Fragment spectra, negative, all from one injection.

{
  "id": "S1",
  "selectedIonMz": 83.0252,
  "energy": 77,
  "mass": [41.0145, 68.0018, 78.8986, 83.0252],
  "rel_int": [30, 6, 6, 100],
  "label": ["", "C2N2O-•", "", "C3H3N2O- (precursor)"]
}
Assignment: C3H3N2O-; most likely C3H4N2O as [M-H]-. No structure assigned. Retention time: 5.8 min.
Ranked candidates for C3H4N2O [M-H]-: 1,3-Dihydroimidazol-2-one, O=c1[nH]cc[nH]1 (28%); Cyanoacetamide, N#CCC(N)=O (5%); something else (67%)

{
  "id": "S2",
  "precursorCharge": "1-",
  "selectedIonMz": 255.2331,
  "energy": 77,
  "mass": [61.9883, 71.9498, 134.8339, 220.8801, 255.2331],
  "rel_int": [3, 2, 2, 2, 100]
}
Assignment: Ion formula C16H31O2-; adduct and structure open. Retention time: 5.8 min.

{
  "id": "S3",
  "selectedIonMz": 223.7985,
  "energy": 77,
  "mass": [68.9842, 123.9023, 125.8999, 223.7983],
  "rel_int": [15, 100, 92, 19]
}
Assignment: Likely inorganic or metal-containing ion. A better scan would help confirm this. Retention time: 5.8 min.

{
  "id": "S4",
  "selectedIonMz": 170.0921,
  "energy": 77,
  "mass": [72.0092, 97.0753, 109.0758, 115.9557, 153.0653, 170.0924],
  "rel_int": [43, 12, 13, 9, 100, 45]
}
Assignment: Precursor loses NH3 to 153.0653. Retention time: 5.9 min.

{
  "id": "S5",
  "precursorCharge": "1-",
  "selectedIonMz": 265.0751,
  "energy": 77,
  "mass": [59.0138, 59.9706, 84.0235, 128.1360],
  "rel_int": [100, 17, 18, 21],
  "label": ["C2H3O2-", "", "", ""]
}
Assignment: Ion formula probably C10H17O6S-. Retention time: 5.9 min.

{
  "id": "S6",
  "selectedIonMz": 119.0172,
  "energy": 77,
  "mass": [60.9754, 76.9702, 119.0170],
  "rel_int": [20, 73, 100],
  "label": ["CHOS- (C3H6O lost)", "CHO2S- (C3H6 lost)", "C4H7O2S- (precursor)"]
}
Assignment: Ion formula probably C4H7O2S-. Class: Sulfonyls. Retention time: 5.9 min.

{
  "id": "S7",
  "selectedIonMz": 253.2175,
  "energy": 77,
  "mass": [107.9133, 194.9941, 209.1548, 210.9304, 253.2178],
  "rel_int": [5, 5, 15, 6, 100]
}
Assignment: Tentatively the lipid FA 16:1 (C16H30O2, [M-H]-). Retention time: 5.9 min.

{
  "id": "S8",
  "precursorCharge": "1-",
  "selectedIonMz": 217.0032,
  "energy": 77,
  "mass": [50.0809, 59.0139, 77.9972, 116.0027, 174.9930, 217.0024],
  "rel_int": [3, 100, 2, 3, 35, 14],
  "label": ["", "C2H3O2-", "", "", "", "C4H9O8S- (precursor)"]
}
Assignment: Ion formula probably C4H9O8S-. This ion alone may not settle the call. Retention time: 5.9 min.

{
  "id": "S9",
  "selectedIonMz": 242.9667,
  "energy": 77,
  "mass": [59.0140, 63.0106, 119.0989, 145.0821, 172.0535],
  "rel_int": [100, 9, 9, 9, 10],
  "label": ["C2H3O2-", "", "", "", ""]
}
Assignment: Ion formula probably C9H8BrO3-. A better scan would help confirm this. Retention time: 5.9 min.

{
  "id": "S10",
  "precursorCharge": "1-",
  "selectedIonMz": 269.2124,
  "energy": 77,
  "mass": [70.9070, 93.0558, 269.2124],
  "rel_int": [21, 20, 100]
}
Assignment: Ion formula probably C16H29O3-. A better scan would help confirm this. The spectrum may be mixed. Retention time: 5.9 min.

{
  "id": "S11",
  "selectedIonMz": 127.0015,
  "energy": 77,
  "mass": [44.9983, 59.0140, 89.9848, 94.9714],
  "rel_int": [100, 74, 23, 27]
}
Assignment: Likely salt cluster ion: C3H4O4Na-. A better scan would help confirm this. Retention time: 5.9 min.

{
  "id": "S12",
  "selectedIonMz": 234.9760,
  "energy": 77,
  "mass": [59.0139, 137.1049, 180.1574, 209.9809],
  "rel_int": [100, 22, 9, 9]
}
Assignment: Likely inorganic or metal-containing ion. A better scan would help confirm this. Retention time: 5.9 min.

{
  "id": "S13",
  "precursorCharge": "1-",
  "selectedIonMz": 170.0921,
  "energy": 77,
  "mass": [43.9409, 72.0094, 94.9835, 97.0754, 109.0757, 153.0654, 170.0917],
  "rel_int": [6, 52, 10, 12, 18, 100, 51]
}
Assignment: Precursor loses NH3 to 153.0654. Retention time: 5.9 min.

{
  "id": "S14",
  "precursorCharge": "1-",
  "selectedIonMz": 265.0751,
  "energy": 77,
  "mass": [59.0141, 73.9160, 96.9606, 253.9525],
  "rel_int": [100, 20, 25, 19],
  "label": ["C2H3O2-", "", "HO4S-", ""]
}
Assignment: Ion formula probably C10H17O6S-. Retention time: 5.9 min.

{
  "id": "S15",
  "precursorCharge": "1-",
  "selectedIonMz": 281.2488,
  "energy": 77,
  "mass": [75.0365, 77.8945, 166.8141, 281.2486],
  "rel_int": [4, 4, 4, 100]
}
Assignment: Ion formula C18H33O2-; adduct and structure open. Retention time: 5.9 min.

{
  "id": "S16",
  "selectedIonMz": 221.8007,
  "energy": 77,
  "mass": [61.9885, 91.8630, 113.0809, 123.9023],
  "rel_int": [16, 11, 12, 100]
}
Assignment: Likely inorganic or metal-containing ion. Retention time: 5.9 min.

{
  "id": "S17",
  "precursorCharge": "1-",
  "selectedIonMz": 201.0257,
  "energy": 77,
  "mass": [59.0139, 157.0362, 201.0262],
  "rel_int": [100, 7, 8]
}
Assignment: Ranked ion formulas (unconfirmed): C5H13O4S2- (score 0.09, explains 52%). Retention time: 5.9 min.

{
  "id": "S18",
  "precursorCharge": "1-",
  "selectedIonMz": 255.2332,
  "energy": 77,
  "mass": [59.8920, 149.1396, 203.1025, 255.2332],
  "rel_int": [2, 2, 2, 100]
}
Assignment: Ion formula C16H31O2-; adduct and structure open. Retention time: 5.9 min.

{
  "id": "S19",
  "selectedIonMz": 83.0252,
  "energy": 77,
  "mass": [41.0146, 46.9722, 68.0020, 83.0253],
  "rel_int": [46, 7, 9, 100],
  "label": ["", "", "C2N2O-•", "C3H3N2O- (precursor)"]
}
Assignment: C3H3N2O-; most likely C3H4N2O as [M-H]-. No structure assigned. Retention time: 6.0 min.
Ranked candidates for C3H4N2O [M-H]-: 1,3-Dihydroimidazol-2-one, O=c1[nH]cc[nH]1 (28%); Cyanoacetamide, N#CCC(N)=O (5%); something else (67%)

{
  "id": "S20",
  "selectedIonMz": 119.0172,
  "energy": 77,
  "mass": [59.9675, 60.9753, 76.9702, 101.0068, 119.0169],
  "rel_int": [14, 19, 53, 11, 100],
  "label": ["", "CHOS- (C3H6O lost)", "CHO2S- (C3H6 lost)", "C4H5OS- (H2O lost)", "C4H7O2S- (precursor)"]
}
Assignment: Ion formula probably C4H7O2S-. Class: Sulfonyls. Retention time: 6.0 min.

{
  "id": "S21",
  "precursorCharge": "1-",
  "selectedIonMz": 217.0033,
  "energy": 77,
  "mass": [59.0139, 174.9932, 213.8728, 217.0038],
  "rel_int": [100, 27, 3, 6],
  "label": ["C2H3O2-", "", "", "C4H9O8S- (precursor)"]
}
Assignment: C4H9O8S-; most likely C3H8O6S as [M+HCOO]-. No structure assigned. This ion alone may not settle the call. Retention time: 6.0 min.

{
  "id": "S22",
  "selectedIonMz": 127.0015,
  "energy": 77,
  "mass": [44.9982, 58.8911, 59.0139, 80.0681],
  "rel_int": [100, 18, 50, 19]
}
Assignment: Likely salt cluster ion: C3H4O4Na-. A better scan would help confirm this. Retention time: 6.0 min.

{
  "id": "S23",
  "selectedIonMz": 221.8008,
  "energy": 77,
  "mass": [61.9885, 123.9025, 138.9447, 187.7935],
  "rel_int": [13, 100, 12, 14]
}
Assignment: Likely inorganic or metal-containing ion. Retention time: 6.0 min.

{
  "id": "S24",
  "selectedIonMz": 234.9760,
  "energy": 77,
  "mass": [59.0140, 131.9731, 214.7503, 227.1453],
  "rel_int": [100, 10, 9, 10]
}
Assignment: Likely inorganic or metal-containing ion. A better scan would help confirm this. Retention time: 6.0 min.

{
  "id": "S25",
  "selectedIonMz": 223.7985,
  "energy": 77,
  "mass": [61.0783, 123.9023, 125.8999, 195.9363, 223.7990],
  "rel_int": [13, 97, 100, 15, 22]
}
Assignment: Likely inorganic or metal-containing ion. A better scan would help confirm this. Retention time: 6.0 min.

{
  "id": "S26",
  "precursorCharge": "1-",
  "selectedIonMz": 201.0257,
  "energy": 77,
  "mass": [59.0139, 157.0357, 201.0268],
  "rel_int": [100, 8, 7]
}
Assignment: Ranked ion formulas (unconfirmed): C5H13O4S2- (score 0.08, explains 52%). Retention time: 6.0 min.

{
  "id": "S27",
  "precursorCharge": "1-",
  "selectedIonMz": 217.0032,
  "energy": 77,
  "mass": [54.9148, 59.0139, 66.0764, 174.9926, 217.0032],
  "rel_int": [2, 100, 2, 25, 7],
  "label": ["", "C2H3O2-", "", "C2H7O7S- (C2H2O lost)", "C4H9O8S- (precursor)"]
}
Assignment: Ion formula probably C4H9O8S-. This ion alone may not settle the call. Retention time: 6.0 min.

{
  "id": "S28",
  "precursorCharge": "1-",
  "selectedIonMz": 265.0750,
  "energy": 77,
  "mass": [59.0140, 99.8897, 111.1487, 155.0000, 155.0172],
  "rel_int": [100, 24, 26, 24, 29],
  "label": ["C2H3O2-", "", "", "", "C7H7O2S-"]
}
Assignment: Ion formula probably C10H17O6S-. A better scan would help confirm this. Retention time: 6.0 min.

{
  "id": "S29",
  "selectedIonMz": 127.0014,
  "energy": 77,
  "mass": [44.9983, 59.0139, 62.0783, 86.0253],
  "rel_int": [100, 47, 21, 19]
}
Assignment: Likely salt cluster ion: C3H4O4Na-. A better scan would help confirm this. Retention time: 6.0 min.

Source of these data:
Sample origin: Escherichia coli
Instrument: Thermo Orbitrap Exploris 240
Treatment: untreated growth control
Material: bacterial cell pellet
Strain: clinical isolate
Time: 2 h
Study: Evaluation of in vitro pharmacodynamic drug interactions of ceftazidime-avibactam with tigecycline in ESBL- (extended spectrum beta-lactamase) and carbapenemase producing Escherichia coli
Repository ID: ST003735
